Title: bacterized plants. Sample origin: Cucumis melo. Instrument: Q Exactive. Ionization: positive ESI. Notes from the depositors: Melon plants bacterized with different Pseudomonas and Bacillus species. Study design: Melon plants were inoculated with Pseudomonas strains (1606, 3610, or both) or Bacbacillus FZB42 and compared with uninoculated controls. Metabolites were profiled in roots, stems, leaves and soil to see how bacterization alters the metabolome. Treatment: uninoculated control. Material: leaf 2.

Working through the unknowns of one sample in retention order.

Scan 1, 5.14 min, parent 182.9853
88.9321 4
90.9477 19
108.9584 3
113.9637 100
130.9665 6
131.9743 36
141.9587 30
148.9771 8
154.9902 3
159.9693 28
Reads as inorganic or metal-containing ion. (p = 0.80)

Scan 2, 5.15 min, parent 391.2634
81.0700 29 C6H9+
93.0700 37 C7H9+
95.0492 33 C6H7O+
105.0700 38 C8H9+
119.0856 39 C9H11+
145.1012 43 C11H13+
149.0234 34
157.1014 38 C12H13+
171.1169 32 C13H15+
391.2632 100 C27H35O2+ precursor
Best ion formula, uncertain: C27H35O2+. (p = 0.81)

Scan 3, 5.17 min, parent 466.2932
81.0701 13 C6H9+
83.0857 6 C6H11+
93.0699 4 C7H9+
95.0856 13 C7H11+
109.1012 7 C8H13+
112.9998 13 CH6O4P+
121.1013 4
133.1012 4 C10H13+
169.0261 21 C4H10O5P+
337.2737 100 C21H37O3+
Tentatively CCCCCC=CCC=CCCCCCCCC(=O)OCC(O)COP(=O)(O)OC or a related isomer (C22H41O7P, [M+NH4]+). Likely class: Glycerophospholipids. (p = 0.52).
Candidates for C22H41O7P [M+NH4]+, with the chance of each: 0.52 CCCCCC=CCC=CCCCCCCCC(=O)OCC(O)COP(=O)(O)OC; 0.04 CCCCCC=CCC=CCCCCCCCC(=O)OC(CO)COP(=O)(O)OC (in silico); 0.44 not listed

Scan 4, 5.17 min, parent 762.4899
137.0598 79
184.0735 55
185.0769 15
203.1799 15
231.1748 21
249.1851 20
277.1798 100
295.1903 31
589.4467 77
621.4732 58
No formula scored well. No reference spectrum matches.

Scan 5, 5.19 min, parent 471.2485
81.0702 5 C6H9+
93.0701 4 C7H9+
95.0856 11 C7H11+
109.1011 5 C8H13+
134.9818 81 CH5NaO4P+
209.0178 4 C4H11NaO6P+
337.2725 41 C19H38NaO3+
359.2564 16 C21H36NaO3+
453.2447 4
471.2493 100 C22H41NaO7P+ precursor
Tentatively CCCCCC=CCC=CCCCCCCCC(=O)OCC(O)COP(=O)(O)OC or a related isomer (C22H41O7P, [M+Na]+). Likely class: Glycerophospholipids. (p = 0.53).
Candidates for C22H41O7P [M+Na]+, with the chance of each: 0.53 CCCCCC=CCC=CCCCCCCCC(=O)OCC(O)COP(=O)(O)OC; 0.06 CCCCCC=CCC=CCCCCCCCC(=O)OC(CO)COP(=O)(O)OC (in silico); 0.41 not listed

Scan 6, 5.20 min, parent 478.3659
86.0965 16 C5H12N+
104.1070 100 C5H14NO+
125.0000 15 C2H6O4P+
132.1436 3
184.0735 74 C5H15NO4P+
231.2657 3
336.1254 3
478.3726 20
Ion C25H53NO5P+, likely [M+H]+ of C25H52NO5P; structure open. Likely class: Glycerophospholipids. (p = 0.84)

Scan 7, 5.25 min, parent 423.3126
81.0701 8 C6H9+
105.0698 8 C8H9+
107.0857 9 C8H11+
119.0855 8 C9H11+
123.0807 20 C8H11O+
179.1431 45 C12H19O+
221.1537 12 C14H21O2+
331.2630 65 C22H35O2+ loss of C3H8O3
389.2665 10
423.3112 100 C25H43O5+ precursor
Best ion formula, uncertain: C25H43O5+. This scan alone may not settle the call. (p = 0.84).
Candidates for C25H42O5 [M+H]+, with the chance of each: 0.11 CCCCCc1oc(C=CCCCCCCCCC(=O)OCC(O)CO)c(C)c1C (in silico); 0.89 not listed

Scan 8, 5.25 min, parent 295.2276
81.0702 52 C6H9+
93.0700 64 C7H9+
95.0856 47 C7H11+
107.0857 57 C8H11+
121.1012 44 C9H13+
135.1168 54 C10H15+
151.1120 79 C10H15O+
179.1433 69 C12H19O+
239.1178 76
277.2165 100 C18H29O2+ loss of H2O
Ion C18H31O3+, likely [M+H]+ of C18H30O3; structure open. (p = 0.86)

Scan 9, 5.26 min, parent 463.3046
95.0858 6 C7H11+
273.3027 5
326.0952 5
337.2735 16 C21H37O3+
445.2926 77 C25H42NaO5+ loss of H2O
463.3021 100 C25H44NaO6+ precursor
Best ion formula, uncertain: C25H44NaO6+. This scan alone may not settle the call. (p = 0.69)

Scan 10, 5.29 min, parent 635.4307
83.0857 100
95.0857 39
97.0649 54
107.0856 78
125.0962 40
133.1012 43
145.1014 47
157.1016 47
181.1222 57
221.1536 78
Candidate ion formulas, none certain: C40H59O6+ (100% of fragment height); C33H64O9P+ (100% of fragment height). If right, neutral C40H58O6, [M+H]+. If C40H59O6+: assigned ions: 221.1536 C14H21O2+, 181.1222 C11H17O2+, 157.1016 C12H13+, 145.1014 C11H13+, 133.1012 C10H13+, 125.0962 C8H13O+, 107.0856 C8H11+, 97.0649 C6H9O+, 95.0857 C7H11+, 83.0857 C6H11+. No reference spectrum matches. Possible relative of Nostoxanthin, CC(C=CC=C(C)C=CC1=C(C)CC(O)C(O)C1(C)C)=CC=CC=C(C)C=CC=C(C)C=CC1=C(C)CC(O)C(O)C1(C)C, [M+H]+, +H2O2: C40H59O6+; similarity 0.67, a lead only.

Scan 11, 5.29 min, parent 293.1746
111.0436 2 C6H7O2+
149.0963 3 C10H13O+
153.0544 6 C8H9O3+
181.0497 11 C9H9O4+
191.1073 3 C12H15O2+
209.1168 14 C12H17O3+ loss of C5H8O
219.1025 4 C13H15O3+ loss of C4H10O
237.1123 48 C13H17O4+ loss of C4H8
251.1287 7 C14H19O4+ loss of C3H6
293.1742 100 C17H25O4+ precursor
Ion C17H25O4+, likely [M+H]+ of C17H24O4; structure open. (p = 0.82)

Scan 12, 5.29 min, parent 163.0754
105.0336 100 C7H5O+ loss of C3H6O
163.0756 27 C10H11O2+ precursor
Ion C10H11O2+, likely [M+H]+ of C10H10O2; structure open. This scan alone may not settle the call. (p = 0.90).
Candidates for C10H10O2 [M+H]+, with the chance of each: 0.33 Allyl benzoate, C=CCOC(=O)c1ccccc1; 0.17 Benzoylacetone, CC(=O)CC(=O)c1ccccc1; 0.13 1-(7-methoxycyclohepta-1,3,4,6-tetraen-1-yl)ethanone, COC1=CC=C=CC=C1C(C)=O; 0.37 not listed

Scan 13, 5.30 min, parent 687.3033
237.1393 9 C16H17N2+
265.1333 13 C17H17N2O+
325.1540 26 C19H21N2O3+
525.2499 12 C31H33N4O4+
575.5015 17
595.2540 12 C34H35N4O6+ loss of C3H8O3
609.2711 32 C35H37N4O6+ loss of C2H6O3
627.2811 48 C35H39N4O7+ loss of C2H4O2
637.2641 10 C36H37N4O7+ loss of CH6O2
655.2768 100 C36H39N4O8+ loss of CH4O
Ion C37H43N4O9+, likely [M+H]+ of C37H42N4O9; structure open. Likely class: Tetrapyrroles and derivatives. (p = 0.80)

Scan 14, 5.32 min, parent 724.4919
79.0545 20 C6H7+
81.0701 20 C6H9+
91.0543 10 C7H7+
93.0699 27 C7H9+
95.0856 21 C7H11+
107.0855 15 C8H11+
109.1013 11 C8H13+
121.1012 20 C9H13+
135.1169 13 C10H15+
595.4724 100
Best ion formula, uncertain: C40H71NO8P+. (p = 0.86)

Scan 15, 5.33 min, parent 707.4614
79.0546 14 C6H7+
81.0700 31 C6H9+
93.0699 29 C7H9+
95.0855 24 C7H11+
107.0854 16 C8H11+
109.1013 14 C8H13+
119.0855 14 C9H11+
121.1008 19 C9H13+
578.5222 37
595.4719 100
Ion C38H69NaO8P+, likely [M+Na]+ of C38H69O8P; structure open. This scan alone may not settle the call. (p = 0.76).
Candidates for C38H69O8P [M+Na]+, with the chance of each: 0.27 CCC=CCC=CCC=CCCCCCCCC(=O)OC(COC(=O)CCCCCCCCCCCCCCC)COP(=O)(O)OC; 0.03 CCC=CCC=CCC=CCCCCCCCCCC(=O)OC(COC(=O)CCCCCCCCCCCCC)COP(=O)(O)OC; 0.70 not listed

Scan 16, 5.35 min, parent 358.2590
102.0550 10
137.0598 50 C8H9O2+
158.1185 10 C8H16NO2+
172.0605 25 C7H10NO4+
203.1796 10
228.1230 11 C11H18NO4+
231.1746 14 C16H23O+
249.1842 14 C16H25O2+
277.1798 100 C17H25O3+ loss of C2H11NO2
295.1904 30 C17H27O4+ loss of C2H9NO
Best ion formula, uncertain: C19H36NO5+. (p = 0.62)

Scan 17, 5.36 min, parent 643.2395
441.1943 9
467.1726 7 C27H23N4O4+
469.1867 6
555.2260 17
583.2192 100 C32H31N4O7+ loss of C2H4O2
643.2450 16 C34H35N4O9+ precursor
Ion C34H35N4O9+, likely [M+H]+ of C34H34N4O9; structure open. (p = 0.84)

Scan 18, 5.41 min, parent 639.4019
457.2734 2
475.2817 2 C29H40NaO4+
489.2965 4 C30H42NaO4+
533.3231 3 C32H46NaO5+
547.3381 4 C33H48NaO5+ loss of C7H8
563.3497 15 C37H48NaO3+ loss of C3H8O2
581.3612 20
603.3819 3
621.3909 14 C40H54NaO4+ loss of H2O
639.4020 100 C40H56NaO5+ precursor
Ion C40H56NaO5+, likely [M+Na]+ of C40H56O5; structure open. Another ion of the same compound would help confirm this. (p = 0.75)

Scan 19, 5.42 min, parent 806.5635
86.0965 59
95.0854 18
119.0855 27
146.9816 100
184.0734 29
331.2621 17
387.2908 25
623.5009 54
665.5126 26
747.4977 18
Small ions: 119.0855 C9H11+, 95.0854 C7H11+, 86.0965 C5H12N+. No formula scored well. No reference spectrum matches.

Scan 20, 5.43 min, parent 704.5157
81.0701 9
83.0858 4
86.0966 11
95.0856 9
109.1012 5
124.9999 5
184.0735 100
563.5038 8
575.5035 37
Candidate ion formulas, none certain: C38H76NO6P2+ (100% of fragment height). If C38H76NO6P2+: assigned ions: 109.1012 C8H13+, 95.0856 C7H11+, 86.0966 C5H12N+, 81.0701 C6H9+. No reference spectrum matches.

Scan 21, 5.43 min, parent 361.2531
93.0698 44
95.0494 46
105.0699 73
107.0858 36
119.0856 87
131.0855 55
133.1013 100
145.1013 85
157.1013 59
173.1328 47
Candidate ion formulas, none certain: C26H33O+ (92% of fragment height). If C26H33O+: fragment formulas: 173.1328 C13H17+, 157.1013 C12H13+, 145.1013 C11H13+, 133.1013 C10H13+, 131.0855 C10H11+, 119.0856 C9H11+, 107.0858 C8H11+, 105.0699 C8H9+, 95.0494 C6H7O+, 93.0698 C7H9+. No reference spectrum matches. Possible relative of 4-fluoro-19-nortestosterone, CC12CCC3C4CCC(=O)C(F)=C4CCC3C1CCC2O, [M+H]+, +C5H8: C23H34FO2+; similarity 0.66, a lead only.

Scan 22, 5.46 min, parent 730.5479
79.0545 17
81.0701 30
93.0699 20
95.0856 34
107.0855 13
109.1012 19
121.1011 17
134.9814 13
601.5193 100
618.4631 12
Small ions: 121.1011 C9H13+, 109.1012 C8H13+, 107.0855 C8H11+, 95.0856 C7H11+, 93.0699 C7H9+, 81.0701 C6H9+, 79.0545 C6H7+. No formula scored well. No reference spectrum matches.

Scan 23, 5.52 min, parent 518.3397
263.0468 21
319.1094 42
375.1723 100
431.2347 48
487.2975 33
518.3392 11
Precursor loses CH5N to 487.2975. Candidate ion formulas, none certain: C30H49NO4P+ (100% of fragment height). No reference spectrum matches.

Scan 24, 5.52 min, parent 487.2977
263.0468 41 C13H12O4P+
319.1094 54 C17H20O4P+
375.1723 100 C21H28O4P+
431.2347 20 C25H36O4P+ loss of C4H8
Tentatively CC(C)(C)c1cc2c(c(C(C)(C)C)c1)OP(=O)(O)Oc1c(cc(C(C)(C)C)cc1C(C)(C)C)C2 (C29H43O4P, [M+H]+). Likely class: Organic phosphoric acids and derivatives. (p = 0.54).
Candidates for C29H43O4P [M+H]+, with the chance of each: 0.54 CC(C)(C)c1cc2c(c(C(C)(C)C)c1)OP(=O)(O)Oc1c(cc(C(C)(C)C)cc1C(C)(C)C)C2; 0.04 CC(C)(C)c1ccc2c(C(C)(C)C)c1Cc1c(C(C)(C)C)ccc(c1C(C)(C)C)OP(=O)(O)O2; 0.04 COP1(=O)Oc2c(cc(C(C)(C)C)cc2C(C)(C)C)-c2cc(C(C)(C)C)cc(C(C)(C)C)c2O1; 0.04 CC(C)(C)c1cc2c(c(C(C)(C)C)c1)Cc1c(cc(C(C)(C)C)cc1C(C)(C)C)OP(=O)(O)O2; 0.34 not listed

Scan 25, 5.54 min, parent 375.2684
93.0700 85 C7H9+
105.0701 55 C8H9+
107.0858 42 C8H11+
119.0854 90 C9H11+
121.1012 77 C9H13+
131.0856 44 C10H11+
145.1013 73 C11H13+
157.1017 50 C12H13+
263.0465 100
319.1096 54
Best ion formula, uncertain: C27H35O+. (p = 0.74).
Candidates, with the chance of each: 0.13 3-hydroxy-10'-apo-alpha-carotenal, CC(C=CC=O)=CC=CC=C(C)C=CC=C(C)C=CC1C(C)=CC(O)CC1(C)C as [M+H-H2O]+; 0.09 CC(C=CC=O)=CC=CC=C(C)C=CC=C(C)C=CC1C(C)=CC=CC1(C)C as [M+H]+ (in silico); 0.78 not listed

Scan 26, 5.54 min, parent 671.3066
453.2282 6
512.2767 3 C28H38N3O6+
540.2725 21
545.2570 6
561.2486 6
563.2667 3
589.2492 15
611.2870 12 C35H39N4O6+ loss of C2H4O2
639.2824 14 C36H39N4O7+ loss of CH4O
671.3079 100 C37H43N4O8+ precursor
Best ion formula, uncertain: C37H43N4O8+. (p = 0.53).
Candidates for C37H42N4O8 [M+H]+, with the chance of each: 0.30 CCC1c2cc3[nH]c(c(C(=O)C(=O)OC)c4nc(cc5[nH]c(cc(n2)C1C)c(C(C)=O)c5C)C(C)C4CCC(=O)OC)c(C(=O)OC)c3C; 0.70 not listed

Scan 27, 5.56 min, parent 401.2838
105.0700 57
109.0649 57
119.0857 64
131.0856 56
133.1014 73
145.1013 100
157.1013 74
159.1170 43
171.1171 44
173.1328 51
Candidate ion formulas, none certain: C29H37O+ (100% of fragment height). If C29H37O+: main product ions: 173.1328 C13H17+, 171.1171 C13H15+, 159.1170 C12H15+, 157.1013 C12H13+, 145.1013 C11H13+, 133.1014 C10H13+, 131.0856 C10H11+, 119.0857 C9H11+, 109.0649 C7H9O+, 105.0700 C8H9+. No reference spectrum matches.

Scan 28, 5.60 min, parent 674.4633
83.0492 10 C5H7O+
107.0493 15 C7H7O+ hydroxybenzyl
163.1118 28 C11H15O+
267.1228 100 C14H19O5+
323.1852 85 C18H27O5+
415.1754 37
433.1853 20 C23H29O8+
471.2367 29
489.2488 18 C27H37O8+
527.3019 36
Likely CC(C)(C)c1cc(CCC(=O)OCC(CO)(CO)COC(=O)CCc2cc(C(C)(C)C)c(O)c(C(C)(C)C)c2)cc(C(C)(C)C)c1O (C39H60O8, [M+NH4]+). Likely class: Benzene and substituted derivatives. (p = 0.77).
Candidates for C39H60O8 [M+NH4]+, with the chance of each: 0.77 CC(C)(C)c1cc(CCC(=O)OCC(CO)(CO)COC(=O)CCc2cc(C(C)(C)C)c(O)c(C(C)(C)C)c2)cc(C(C)(C)C)c1O; 0.23 not listed

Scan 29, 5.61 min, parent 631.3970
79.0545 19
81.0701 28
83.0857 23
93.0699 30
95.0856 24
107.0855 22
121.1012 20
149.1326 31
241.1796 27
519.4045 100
Small ions: 149.1326 C11H17+, 121.1012 C9H13+, 107.0855 C8H11+, 95.0856 C7H11+, 93.0699 C7H9+, 83.0857 C6H11+, 81.0701 C6H9+, 79.0545 C6H7+. Candidate ion formulas, none certain: C33H60O9P+ (100% of fragment height); C35H55N2O8+ (92% of fragment height). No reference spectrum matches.

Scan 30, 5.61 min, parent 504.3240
263.0468 20 C13H12O4P+
319.1095 41 C17H20O4P+
375.1724 100 C21H28O4P+
431.2349 42 C25H36O4P+ loss of C4H11N
487.2976 26 C29H44O4P+ loss of NH3
Tentatively CC(C)(C)c1cc2c(c(C(C)(C)C)c1)OP(=O)(O)Oc1c(cc(C(C)(C)C)cc1C(C)(C)C)C2 (C29H43O4P, [M+NH4]+). (p = 0.63).
Candidates for C29H43O4P [M+NH4]+, with the chance of each: 0.63 CC(C)(C)c1cc2c(c(C(C)(C)C)c1)OP(=O)(O)Oc1c(cc(C(C)(C)C)cc1C(C)(C)C)C2; 0.37 not listed
